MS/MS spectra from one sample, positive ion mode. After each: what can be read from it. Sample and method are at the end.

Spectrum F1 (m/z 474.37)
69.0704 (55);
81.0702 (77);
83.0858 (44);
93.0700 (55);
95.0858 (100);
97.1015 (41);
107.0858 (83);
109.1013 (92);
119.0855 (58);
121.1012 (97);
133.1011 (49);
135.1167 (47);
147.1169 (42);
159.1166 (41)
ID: By mass alone: 159.1166 C12H15+, 147.1169 C11H15+, 135.1167 C10H15+, 119.0855 C9H11+, 109.1013 C8H13+, 107.0858 C8H11+, 97.1015 C7H13+, 95.0858 C7H11+, 93.0700 C7H9+, 83.0858 C6H11+, 81.0702 C6H9+, 69.0704 C5H9+. Observed at 6.7 min.

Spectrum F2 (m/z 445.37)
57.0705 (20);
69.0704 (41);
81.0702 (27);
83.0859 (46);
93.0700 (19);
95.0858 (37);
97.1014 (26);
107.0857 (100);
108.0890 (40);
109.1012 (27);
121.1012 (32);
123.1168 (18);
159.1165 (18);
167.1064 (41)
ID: By mass alone: 123.1168 C9H15+, 109.1012 C8H13+, 107.0857 C8H11+, 97.1014 C7H13+, 95.0858 C7H11+, 93.0700 C7H9+, 83.0859 C6H11+, 81.0702 C6H9+, 69.0704 C5H9+, 57.0705 C4H9+. Observed at 6.7 min.

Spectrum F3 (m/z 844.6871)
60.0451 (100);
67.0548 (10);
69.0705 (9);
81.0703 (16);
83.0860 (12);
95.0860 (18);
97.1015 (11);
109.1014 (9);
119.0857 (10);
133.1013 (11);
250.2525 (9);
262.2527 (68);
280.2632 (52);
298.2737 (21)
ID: By mass alone: 119.0857 C9H11+, 109.1014 C8H13+, 97.1015 C7H13+, 95.0860 C7H11+, 83.0860 C6H11+, 81.0703 C6H9+, 69.0705 C5H9+, 67.0548 C5H7+, 60.0451 C2H6NO+. Observed at 6.7 min.

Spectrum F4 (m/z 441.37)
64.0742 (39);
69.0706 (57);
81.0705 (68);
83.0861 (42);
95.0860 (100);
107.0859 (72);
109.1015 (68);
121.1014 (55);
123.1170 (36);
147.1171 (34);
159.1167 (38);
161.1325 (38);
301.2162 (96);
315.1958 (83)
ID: By mass alone: 161.1325 C12H17+, 159.1167 C12H15+, 147.1171 C11H15+, 123.1170 C9H15+, 109.1015 C8H13+, 107.0859 C8H11+, 95.0860 C7H11+, 83.0861 C6H11+, 81.0705 C6H9+, 69.0706 C5H9+. Observed at 6.7 min.

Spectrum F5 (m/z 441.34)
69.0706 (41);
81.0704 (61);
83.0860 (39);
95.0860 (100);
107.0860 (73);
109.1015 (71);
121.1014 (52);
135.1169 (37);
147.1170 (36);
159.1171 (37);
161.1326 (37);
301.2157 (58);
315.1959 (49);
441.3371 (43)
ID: By mass alone: 161.1326 C12H17+, 159.1171 C12H15+, 147.1170 C11H15+, 135.1169 C10H15+, 109.1015 C8H13+, 107.0860 C8H11+, 95.0860 C7H11+, 83.0860 C6H11+, 81.0704 C6H9+, 69.0706 C5H9+. Observed at 6.7 min.

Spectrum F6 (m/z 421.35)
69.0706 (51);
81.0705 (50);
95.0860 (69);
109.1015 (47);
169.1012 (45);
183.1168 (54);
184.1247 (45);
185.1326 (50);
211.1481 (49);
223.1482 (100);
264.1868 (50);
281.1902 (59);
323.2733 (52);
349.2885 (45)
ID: By mass alone: 169.1012 C13H13+, 109.1015 C8H13+, 95.0860 C7H11+, 81.0705 C6H9+, 69.0706 C5H9+. Observed at 6.7 min.

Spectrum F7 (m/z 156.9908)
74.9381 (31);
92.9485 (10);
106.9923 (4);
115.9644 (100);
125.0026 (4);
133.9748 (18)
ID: Reads as inorganic or metal-containing ion. Observed at 6.7 min.

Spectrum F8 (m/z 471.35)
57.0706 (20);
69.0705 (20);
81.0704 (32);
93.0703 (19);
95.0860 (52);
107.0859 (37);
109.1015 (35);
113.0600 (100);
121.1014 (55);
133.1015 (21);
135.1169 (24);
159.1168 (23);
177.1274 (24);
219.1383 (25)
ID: By mass alone: 159.1168 C12H15+, 135.1169 C10H15+, 113.0600 C6H9O2+, 109.1015 C8H13+, 107.0859 C8H11+, 95.0860 C7H11+, 93.0703 C7H9+, 81.0704 C6H9+, 69.0705 C5H9+, 57.0706 C4H9+. Observed at 6.8 min.

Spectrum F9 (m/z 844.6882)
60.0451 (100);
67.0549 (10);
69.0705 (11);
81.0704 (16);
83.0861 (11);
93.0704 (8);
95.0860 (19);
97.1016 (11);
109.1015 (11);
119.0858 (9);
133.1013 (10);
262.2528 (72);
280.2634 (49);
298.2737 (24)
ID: By mass alone: 119.0858 C9H11+, 109.1015 C8H13+, 97.1016 C7H13+, 95.0860 C7H11+, 93.0704 C7H9+, 83.0861 C6H11+, 81.0704 C6H9+, 69.0705 C5H9+, 67.0549 C5H7+, 60.0451 C2H6NO+. Observed at 6.8 min.

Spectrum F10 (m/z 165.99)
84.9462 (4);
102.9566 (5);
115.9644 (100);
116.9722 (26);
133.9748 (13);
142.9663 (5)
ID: Reads as inorganic or metal-containing ion. Observed at 6.8 min.

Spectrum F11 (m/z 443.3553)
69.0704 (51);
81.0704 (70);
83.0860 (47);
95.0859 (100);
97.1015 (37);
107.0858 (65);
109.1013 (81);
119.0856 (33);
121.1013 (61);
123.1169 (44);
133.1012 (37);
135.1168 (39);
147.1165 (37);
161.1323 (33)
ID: By mass alone: 161.1323 C12H17+, 135.1168 C10H15+, 123.1169 C9H15+, 119.0856 C9H11+, 109.1013 C8H13+, 107.0858 C8H11+, 97.1015 C7H13+, 95.0859 C7H11+, 83.0860 C6H11+, 81.0704 C6H9+, 69.0704 C5H9+. Observed at 6.8 min.

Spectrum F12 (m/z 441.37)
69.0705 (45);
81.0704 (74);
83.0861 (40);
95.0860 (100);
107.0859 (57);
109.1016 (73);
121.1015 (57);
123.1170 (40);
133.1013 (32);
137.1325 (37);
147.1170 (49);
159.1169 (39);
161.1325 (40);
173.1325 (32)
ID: By mass alone: 173.1325 C13H17+, 161.1325 C12H17+, 159.1169 C12H15+, 147.1170 C11H15+, 137.1325 C10H17+, 123.1170 C9H15+, 109.1016 C8H13+, 107.0859 C8H11+, 95.0860 C7H11+, 83.0861 C6H11+, 81.0704 C6H9+, 69.0705 C5H9+. Observed at 6.8 min.

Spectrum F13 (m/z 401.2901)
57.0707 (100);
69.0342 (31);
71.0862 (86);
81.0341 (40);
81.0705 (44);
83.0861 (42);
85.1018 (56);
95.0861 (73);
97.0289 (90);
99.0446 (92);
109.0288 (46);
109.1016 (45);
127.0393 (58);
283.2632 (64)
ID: By mass alone: 127.0393 C6H7O3+, 109.1016 C8H13+, 109.0288 C6H5O2+, 99.0446 C5H7O2+, 97.0289 C5H5O2+, 95.0861 C7H11+, 85.1018 C6H13+, 83.0861 C6H11+, 81.0705 C6H9+, 81.0341 C5H5O+, 71.0862 C5H11+, 69.0342 C4H5O+. Observed at 6.8 min.

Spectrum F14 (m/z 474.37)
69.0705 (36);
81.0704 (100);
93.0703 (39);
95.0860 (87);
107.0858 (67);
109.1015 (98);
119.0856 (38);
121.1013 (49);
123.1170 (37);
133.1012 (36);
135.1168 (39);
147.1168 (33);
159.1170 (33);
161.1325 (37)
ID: By mass alone: 161.1325 C12H17+, 159.1170 C12H15+, 147.1168 C11H15+, 135.1168 C10H15+, 123.1170 C9H15+, 119.0856 C9H11+, 109.1015 C8H13+, 107.0858 C8H11+, 95.0860 C7H11+, 93.0703 C7H9+, 81.0704 C6H9+, 69.0705 C5H9+. Observed at 6.8 min.

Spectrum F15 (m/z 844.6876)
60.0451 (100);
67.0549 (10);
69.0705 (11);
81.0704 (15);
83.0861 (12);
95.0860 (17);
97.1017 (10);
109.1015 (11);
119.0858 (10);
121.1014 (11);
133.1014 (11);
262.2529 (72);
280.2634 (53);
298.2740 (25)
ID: By mass alone: 119.0858 C9H11+, 109.1015 C8H13+, 97.1017 C7H13+, 95.0860 C7H11+, 83.0861 C6H11+, 81.0704 C6H9+, 69.0705 C5H9+, 67.0549 C5H7+, 60.0451 C2H6NO+. Observed at 6.8 min.

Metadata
Organism: Euphorbiaceae
Mass spectrometer: Q-Exactive Plus
Preparation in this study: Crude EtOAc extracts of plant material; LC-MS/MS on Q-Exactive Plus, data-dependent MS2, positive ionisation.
Setting: New Caledonia
Material: plant crude extract
Method: Q-Exactive Plus, ddMS2, positive mode
Extract: ethyl acetate
Study: New Caledonian Euphorbiaceae part2
MassIVE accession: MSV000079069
